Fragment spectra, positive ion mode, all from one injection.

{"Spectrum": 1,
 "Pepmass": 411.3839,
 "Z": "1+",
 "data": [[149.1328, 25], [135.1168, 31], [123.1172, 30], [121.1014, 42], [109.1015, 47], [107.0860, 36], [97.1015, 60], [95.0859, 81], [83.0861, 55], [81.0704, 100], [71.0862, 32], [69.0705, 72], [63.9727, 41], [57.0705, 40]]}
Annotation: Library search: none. No formula scored well. Small ions: 149.1328 C11H17+, 135.1168 C10H15+, 123.1172 C9H15+, 109.1015 C8H13+, 107.0860 C8H11+, 97.1015 C7H13+, 95.0859 C7H11+, 83.0861 C6H11+, 81.0704 C6H9+, 69.0705 C5H9+. RT = 7.8 min

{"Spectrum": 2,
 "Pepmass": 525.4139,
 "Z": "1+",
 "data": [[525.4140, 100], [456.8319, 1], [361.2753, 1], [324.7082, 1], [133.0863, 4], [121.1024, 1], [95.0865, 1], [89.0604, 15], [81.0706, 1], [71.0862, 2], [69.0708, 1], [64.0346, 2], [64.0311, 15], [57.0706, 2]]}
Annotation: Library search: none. No formula scored well. Small ions: 89.0604 C4H9O2+. Possible markers: 89.0604 (polyethylene glycol unit). RT = 7.5 min

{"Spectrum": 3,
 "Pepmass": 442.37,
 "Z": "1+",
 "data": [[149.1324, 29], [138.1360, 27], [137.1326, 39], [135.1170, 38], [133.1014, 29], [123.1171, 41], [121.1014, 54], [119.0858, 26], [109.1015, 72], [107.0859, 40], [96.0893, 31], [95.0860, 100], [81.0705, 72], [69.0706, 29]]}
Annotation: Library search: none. No formula scored well. Small ions: 149.1324 C11H17+, 137.1326 C10H17+, 135.1170 C10H15+, 123.1171 C9H15+, 119.0858 C9H11+, 109.1015 C8H13+, 107.0859 C8H11+, 95.0860 C7H11+, 81.0705 C6H9+. RT = 7.7 min

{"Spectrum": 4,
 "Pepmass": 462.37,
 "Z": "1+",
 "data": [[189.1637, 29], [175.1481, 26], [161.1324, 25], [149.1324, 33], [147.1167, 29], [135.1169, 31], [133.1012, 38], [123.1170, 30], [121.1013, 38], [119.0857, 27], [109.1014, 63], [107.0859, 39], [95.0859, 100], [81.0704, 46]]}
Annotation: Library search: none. No formula scored well. Small ions: 161.1324 C12H17+, 149.1324 C11H17+, 147.1167 C11H15+, 135.1169 C10H15+, 123.1170 C9H15+, 119.0857 C9H11+, 109.1014 C8H13+, 107.0859 C8H11+, 95.0859 C7H11+, 81.0704 C6H9+. RT = 7.7 min

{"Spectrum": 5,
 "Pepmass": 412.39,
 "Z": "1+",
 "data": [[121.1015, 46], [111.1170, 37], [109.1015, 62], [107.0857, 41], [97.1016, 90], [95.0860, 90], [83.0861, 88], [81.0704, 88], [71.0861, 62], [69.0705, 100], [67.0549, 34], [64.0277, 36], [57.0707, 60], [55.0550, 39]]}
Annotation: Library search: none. No formula scored well. Small ions: 111.1170 C8H15+, 109.1015 C8H13+, 107.0857 C8H11+, 97.1016 C7H13+, 95.0860 C7H11+, 83.0861 C6H11+, 81.0704 C6H9+, 71.0861 C5H11+, 69.0705 C5H9+. RT = 7.8 min

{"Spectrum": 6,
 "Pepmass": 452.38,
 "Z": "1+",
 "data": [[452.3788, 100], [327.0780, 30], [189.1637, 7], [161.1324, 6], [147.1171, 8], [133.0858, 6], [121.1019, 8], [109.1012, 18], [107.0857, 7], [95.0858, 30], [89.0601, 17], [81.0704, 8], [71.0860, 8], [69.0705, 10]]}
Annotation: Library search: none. No formula scored well. Small ions: 161.1324 C12H17+, 147.1171 C11H15+, 109.1012 C8H13+, 107.0857 C8H11+, 95.0858 C7H11+, 89.0601 C4H9O2+, 81.0704 C6H9+, 71.0860 C5H11+. Possible markers: 89.0601 (polyethylene glycol unit). RT = 7.8 min

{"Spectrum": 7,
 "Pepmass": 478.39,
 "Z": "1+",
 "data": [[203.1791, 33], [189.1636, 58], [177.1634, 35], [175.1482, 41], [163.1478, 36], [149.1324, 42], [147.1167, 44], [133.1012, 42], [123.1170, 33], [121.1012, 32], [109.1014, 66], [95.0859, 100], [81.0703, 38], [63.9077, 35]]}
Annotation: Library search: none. No formula scored well. Small ions: 149.1324 C11H17+, 147.1167 C11H15+, 123.1170 C9H15+, 109.1014 C8H13+, 95.0859 C7H11+, 81.0703 C6H9+. RT = 7.7 min

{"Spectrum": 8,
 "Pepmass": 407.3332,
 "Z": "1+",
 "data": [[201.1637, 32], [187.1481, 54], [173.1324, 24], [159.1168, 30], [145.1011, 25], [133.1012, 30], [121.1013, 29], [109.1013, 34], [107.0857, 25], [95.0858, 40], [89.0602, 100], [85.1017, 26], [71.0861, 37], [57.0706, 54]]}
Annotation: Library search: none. No formula scored well. Small ions: 173.1324 C13H17+, 159.1168 C12H15+, 145.1011 C11H13+, 109.1013 C8H13+, 107.0857 C8H11+, 95.0858 C7H11+, 89.0602 C4H9O2+, 85.1017 C6H13+, 71.0861 C5H11+. Possible markers: 89.0602 (polyethylene glycol unit). RT = 6.8 min

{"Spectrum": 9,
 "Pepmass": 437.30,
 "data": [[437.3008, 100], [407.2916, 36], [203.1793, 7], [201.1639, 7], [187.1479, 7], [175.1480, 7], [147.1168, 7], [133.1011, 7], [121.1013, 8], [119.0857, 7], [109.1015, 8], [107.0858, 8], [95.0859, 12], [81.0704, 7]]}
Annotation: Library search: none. No formula scored well. Small ions: 147.1168 C11H15+, 119.0857 C9H11+, 109.1015 C8H13+, 107.0858 C8H11+, 95.0859 C7H11+, 81.0704 C6H9+. RT = 6.8 min

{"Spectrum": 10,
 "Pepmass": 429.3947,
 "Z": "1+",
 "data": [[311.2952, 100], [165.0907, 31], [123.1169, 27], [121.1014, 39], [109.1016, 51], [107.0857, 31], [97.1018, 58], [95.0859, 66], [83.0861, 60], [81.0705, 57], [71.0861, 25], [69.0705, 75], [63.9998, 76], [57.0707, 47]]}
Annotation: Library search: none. No formula scored well. Small ions: 123.1169 C9H15+, 109.1016 C8H13+, 107.0857 C8H11+, 97.1018 C7H13+, 95.0859 C7H11+, 83.0861 C6H11+, 81.0705 C6H9+, 71.0861 C5H11+, 69.0705 C5H9+. RT = 7.8 min

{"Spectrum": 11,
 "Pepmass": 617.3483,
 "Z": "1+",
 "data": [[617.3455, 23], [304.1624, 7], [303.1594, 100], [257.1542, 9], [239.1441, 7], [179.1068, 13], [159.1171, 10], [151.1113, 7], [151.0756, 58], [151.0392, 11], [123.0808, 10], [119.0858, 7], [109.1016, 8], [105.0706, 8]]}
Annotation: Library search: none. No formula scored well. Small ions: 159.1171 C12H15+, 151.0756 C9H11O2+, 123.0808 C8H11O+, 119.0858 C9H11+, 109.1016 C8H13+. RT = 7.1 min

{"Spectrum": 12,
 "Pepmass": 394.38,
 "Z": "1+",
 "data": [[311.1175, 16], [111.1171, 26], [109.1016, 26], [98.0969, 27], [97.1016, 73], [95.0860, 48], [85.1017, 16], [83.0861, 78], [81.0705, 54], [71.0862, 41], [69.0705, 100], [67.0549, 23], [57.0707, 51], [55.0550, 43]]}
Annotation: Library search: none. No formula scored well. Small ions: 111.1171 C8H15+, 109.1016 C8H13+, 98.0969 C6H12N+, 97.1016 C7H13+, 95.0860 C7H11+, 85.1017 C6H13+, 83.0861 C6H11+, 81.0705 C6H9+. RT = 7.8 min

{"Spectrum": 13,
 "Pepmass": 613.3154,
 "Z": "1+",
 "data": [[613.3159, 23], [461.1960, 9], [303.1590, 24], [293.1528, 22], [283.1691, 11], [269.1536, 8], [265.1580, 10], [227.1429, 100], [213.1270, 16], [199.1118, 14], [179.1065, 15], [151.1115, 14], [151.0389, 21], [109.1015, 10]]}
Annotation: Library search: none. No formula scored well. Small ions: 151.1115 C10H15O+, 151.0389 C8H7O3+, 109.1015 C8H13+. RT = 6.8 min

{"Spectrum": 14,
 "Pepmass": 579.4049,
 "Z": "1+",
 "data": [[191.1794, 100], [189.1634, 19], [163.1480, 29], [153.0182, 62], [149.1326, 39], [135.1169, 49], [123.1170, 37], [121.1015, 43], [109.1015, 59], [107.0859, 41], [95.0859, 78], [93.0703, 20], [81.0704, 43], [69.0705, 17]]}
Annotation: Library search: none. No formula scored well. Small ions: 163.1480 C12H19+, 149.1326 C11H17+, 135.1169 C10H15+, 123.1170 C9H15+, 109.1015 C8H13+, 107.0859 C8H11+, 95.0859 C7H11+, 93.0703 C7H9+, 81.0704 C6H9+, 69.0705 C5H9+. RT = 7.2 min

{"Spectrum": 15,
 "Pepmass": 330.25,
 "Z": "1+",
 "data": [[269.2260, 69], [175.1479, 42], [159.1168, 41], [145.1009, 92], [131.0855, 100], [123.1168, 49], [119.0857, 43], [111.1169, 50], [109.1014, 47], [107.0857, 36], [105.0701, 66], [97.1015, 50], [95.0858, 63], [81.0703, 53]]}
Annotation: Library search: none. No formula scored well. Small ions: 123.1168 C9H15+, 119.0857 C9H11+, 111.1169 C8H15+, 109.1014 C8H13+, 107.0857 C8H11+, 105.0701 C8H9+, 97.1015 C7H13+, 95.0858 C7H11+, 81.0703 C6H9+. RT = 6.7 min

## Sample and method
Species: Euphorbiaceae
Acquired on: Q-Exactive Plus
Preparation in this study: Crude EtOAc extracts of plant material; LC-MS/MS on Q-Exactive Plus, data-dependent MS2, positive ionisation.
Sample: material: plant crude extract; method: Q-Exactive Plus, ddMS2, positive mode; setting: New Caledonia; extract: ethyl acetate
Study: New Caledonian Euphorbiaceae part2
Repository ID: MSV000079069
